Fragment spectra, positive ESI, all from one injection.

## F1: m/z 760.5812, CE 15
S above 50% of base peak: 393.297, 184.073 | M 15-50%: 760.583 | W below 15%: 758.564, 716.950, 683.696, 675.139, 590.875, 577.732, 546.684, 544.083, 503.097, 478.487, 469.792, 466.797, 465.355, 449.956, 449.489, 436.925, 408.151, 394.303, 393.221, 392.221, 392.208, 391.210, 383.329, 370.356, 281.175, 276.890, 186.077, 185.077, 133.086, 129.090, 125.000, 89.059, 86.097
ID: Composition C42H83NO8P+; not identified further. The spectrum may be mixed. RT = 647 s

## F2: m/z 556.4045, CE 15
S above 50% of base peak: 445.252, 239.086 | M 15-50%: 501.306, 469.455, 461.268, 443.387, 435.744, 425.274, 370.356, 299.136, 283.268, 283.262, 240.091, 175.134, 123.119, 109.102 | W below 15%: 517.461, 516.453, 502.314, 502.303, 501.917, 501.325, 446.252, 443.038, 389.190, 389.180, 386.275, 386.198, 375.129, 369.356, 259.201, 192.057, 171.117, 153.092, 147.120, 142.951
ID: Formula: undetermined. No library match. The spectrum may be mixed. RT = 648 s

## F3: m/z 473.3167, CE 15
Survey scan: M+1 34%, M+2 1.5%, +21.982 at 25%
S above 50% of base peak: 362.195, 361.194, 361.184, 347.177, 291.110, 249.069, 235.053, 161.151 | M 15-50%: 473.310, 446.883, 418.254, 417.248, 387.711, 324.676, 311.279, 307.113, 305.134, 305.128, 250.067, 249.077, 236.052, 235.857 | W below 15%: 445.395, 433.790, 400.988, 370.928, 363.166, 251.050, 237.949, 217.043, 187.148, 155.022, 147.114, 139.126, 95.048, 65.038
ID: Composition C29H46O3P+; not identified further. This scan alone may not settle the call. Some main peaks are unassigned, so the spectrum may be mixed. RT = 650 s

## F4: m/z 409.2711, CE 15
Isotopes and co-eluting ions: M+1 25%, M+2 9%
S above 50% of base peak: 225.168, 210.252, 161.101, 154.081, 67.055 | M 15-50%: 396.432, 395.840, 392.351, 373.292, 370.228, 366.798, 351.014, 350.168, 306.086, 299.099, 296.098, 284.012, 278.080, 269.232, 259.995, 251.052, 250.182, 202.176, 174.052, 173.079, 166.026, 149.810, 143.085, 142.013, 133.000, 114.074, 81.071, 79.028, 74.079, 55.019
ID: Formula: undetermined. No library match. RT = 650 s

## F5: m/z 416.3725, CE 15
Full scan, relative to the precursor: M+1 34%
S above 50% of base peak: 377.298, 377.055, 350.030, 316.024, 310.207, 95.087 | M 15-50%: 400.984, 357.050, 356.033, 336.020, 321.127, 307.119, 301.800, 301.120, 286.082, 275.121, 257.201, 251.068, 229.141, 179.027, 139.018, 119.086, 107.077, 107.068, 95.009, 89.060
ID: Formula: undetermined. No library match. RT = 653 s

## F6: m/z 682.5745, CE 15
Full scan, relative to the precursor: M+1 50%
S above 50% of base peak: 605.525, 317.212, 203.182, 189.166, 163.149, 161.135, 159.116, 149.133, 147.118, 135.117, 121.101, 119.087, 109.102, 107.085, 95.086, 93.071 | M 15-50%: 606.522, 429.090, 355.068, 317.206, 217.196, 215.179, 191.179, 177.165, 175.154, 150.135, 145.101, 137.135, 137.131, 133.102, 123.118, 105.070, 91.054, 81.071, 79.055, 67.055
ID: Formula: undetermined. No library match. RT = 656 s

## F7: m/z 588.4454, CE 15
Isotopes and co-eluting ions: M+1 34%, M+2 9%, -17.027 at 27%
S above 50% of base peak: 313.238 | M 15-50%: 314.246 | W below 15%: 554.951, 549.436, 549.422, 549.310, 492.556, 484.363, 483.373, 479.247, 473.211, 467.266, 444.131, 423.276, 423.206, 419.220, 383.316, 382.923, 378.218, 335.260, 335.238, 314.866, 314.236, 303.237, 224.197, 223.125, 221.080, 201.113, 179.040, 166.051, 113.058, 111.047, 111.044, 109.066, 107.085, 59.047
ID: Likely formula C32H58O8 ([M+NH4]+, ion C32H62NO8+). Another ion of the same compound would help confirm this. Estimated probability 0.87. RT = 656 s.
Assigned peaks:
- 107.085 = C8H11+
- 111.044 = C6H7O2+
- 201.113 = C10H17O4+
- 221.080 = C12H13O4+
- 313.238 = C18H33O4+
- 383.316 = C23H43O4+
- 483.373 = C31H49NO3+•
- 484.363 = C27H50NO6+
- 549.436 = C30H61O8+

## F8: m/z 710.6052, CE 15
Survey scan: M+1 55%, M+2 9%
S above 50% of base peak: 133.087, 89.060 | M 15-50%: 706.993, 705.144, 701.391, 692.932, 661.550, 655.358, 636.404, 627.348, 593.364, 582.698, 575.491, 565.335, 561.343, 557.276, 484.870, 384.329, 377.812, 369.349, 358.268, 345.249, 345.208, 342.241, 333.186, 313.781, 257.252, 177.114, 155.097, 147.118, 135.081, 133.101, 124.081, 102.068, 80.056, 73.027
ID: Formula: undetermined. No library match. RT = 659 s

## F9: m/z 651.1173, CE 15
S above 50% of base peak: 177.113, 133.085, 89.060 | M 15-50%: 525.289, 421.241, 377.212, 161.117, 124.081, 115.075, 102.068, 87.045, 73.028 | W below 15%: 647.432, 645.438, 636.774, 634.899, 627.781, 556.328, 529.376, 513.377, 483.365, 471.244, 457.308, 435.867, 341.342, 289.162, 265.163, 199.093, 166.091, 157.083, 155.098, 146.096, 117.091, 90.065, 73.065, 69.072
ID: Formula: undetermined. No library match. The spectrum may be mixed. RT = 663 s

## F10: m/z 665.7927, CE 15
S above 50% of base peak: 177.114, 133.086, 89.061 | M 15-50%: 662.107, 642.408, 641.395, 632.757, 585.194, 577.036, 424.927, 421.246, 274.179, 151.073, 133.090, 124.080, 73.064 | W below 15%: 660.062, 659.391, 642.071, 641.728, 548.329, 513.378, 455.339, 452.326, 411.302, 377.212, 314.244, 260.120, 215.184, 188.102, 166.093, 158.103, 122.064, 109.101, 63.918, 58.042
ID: Formula: undetermined. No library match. The spectrum may be mixed. RT = 663 s

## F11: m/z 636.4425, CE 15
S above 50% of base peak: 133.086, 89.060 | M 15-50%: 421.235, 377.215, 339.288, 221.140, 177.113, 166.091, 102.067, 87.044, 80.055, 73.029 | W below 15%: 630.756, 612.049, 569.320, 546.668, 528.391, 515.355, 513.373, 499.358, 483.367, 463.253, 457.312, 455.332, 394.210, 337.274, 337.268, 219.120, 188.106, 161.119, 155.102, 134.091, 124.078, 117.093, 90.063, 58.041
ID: Formula: undetermined. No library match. The spectrum may be mixed. RT = 664 s

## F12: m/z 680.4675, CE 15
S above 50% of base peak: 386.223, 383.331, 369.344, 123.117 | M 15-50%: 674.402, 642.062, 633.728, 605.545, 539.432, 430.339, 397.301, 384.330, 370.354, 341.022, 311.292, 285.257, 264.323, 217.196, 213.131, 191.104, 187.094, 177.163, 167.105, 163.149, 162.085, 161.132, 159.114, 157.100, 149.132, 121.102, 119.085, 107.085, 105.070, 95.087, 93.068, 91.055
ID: Formula: undetermined. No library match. The spectrum may be mixed. RT = 664 s

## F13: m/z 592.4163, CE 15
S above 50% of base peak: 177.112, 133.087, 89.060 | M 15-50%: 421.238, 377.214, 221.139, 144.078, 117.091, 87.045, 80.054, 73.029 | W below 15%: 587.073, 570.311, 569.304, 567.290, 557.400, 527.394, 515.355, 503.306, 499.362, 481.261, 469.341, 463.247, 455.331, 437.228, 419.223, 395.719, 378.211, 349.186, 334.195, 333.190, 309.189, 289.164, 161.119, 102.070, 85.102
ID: Formula: undetermined. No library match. The spectrum may be mixed. RT = 666 s

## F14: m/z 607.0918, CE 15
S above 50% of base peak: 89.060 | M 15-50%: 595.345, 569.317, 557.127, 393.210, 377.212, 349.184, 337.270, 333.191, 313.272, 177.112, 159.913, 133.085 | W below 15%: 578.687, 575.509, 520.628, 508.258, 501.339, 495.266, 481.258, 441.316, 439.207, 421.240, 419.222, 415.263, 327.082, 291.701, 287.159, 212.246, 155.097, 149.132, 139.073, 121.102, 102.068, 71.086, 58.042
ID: Reads as multiply charged ion. Another ion of the same compound would help confirm this. Estimated probability 0.90. The spectrum may be mixed. RT = 667 s

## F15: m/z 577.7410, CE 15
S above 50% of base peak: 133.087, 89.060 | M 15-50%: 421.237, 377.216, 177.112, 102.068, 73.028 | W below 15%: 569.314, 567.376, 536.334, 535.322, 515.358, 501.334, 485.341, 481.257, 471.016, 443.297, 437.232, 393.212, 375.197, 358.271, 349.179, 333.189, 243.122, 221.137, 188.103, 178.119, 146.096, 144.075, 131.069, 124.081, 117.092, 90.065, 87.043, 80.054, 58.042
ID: Formula: undetermined. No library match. The spectrum may be mixed. RT = 667 s

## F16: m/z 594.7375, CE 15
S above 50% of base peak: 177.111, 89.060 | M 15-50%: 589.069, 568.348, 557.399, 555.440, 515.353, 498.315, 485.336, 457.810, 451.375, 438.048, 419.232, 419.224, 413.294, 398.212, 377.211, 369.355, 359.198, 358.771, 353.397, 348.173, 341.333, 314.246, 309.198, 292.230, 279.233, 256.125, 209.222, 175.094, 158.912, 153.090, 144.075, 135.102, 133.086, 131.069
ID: Formula: undetermined. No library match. The spectrum may be mixed. RT = 668 s

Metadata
MS platform: Waters SYNAPT G2-S
